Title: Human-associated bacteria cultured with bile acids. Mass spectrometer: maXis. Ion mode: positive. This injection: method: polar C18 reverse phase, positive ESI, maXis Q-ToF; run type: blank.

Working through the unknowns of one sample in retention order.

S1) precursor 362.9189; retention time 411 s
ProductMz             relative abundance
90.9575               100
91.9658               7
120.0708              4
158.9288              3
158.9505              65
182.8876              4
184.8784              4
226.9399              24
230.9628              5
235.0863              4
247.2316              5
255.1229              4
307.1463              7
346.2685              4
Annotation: Likely inorganic or metal-containing ion. A better scan would help confirm this. Estimated probability 0.75.

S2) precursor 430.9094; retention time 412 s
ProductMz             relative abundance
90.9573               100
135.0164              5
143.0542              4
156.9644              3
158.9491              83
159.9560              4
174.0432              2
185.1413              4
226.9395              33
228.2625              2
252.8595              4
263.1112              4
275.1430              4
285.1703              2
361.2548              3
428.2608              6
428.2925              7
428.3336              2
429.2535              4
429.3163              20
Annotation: Likely inorganic or metal-containing ion. Estimated probability 0.80.

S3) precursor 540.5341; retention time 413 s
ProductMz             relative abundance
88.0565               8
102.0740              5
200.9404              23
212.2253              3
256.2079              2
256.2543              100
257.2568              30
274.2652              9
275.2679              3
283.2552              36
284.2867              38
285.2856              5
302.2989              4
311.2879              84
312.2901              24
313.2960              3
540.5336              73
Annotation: Ion formula probably C34H70NO3+. A better scan would help confirm this. Much of the strong signal is not assigned to this ion.

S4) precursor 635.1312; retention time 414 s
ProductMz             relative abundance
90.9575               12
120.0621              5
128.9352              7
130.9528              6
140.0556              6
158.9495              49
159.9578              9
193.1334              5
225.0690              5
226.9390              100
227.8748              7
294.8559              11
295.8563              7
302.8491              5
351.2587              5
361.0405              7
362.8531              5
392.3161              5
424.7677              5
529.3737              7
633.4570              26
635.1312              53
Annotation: Likely inorganic or metal-containing ion. A better scan would help confirm this. Estimated probability 0.75.

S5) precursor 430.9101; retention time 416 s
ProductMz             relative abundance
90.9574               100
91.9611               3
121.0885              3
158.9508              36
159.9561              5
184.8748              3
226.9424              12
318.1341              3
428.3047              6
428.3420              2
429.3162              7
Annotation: Likely inorganic or metal-containing ion. Estimated probability 0.80.

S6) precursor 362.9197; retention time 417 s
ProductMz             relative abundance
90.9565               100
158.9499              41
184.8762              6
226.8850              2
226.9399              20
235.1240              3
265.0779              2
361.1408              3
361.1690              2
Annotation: Likely inorganic or metal-containing ion. A better scan would help confirm this. Estimated probability 0.58.

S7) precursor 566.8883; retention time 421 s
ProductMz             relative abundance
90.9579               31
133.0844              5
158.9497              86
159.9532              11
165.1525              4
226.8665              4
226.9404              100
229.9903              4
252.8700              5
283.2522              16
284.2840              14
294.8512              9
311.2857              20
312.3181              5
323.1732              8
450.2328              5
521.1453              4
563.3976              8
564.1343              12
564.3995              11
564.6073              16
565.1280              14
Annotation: Likely inorganic or metal-containing ion. Estimated probability 0.80.

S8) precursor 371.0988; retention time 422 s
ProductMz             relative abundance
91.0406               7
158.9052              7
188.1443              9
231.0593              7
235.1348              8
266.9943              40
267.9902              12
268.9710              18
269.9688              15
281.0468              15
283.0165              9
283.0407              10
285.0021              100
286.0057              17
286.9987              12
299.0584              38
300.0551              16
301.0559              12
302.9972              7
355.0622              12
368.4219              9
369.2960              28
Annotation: Likely siloxane background ion. A better scan would help confirm this. Estimated probability 0.88.
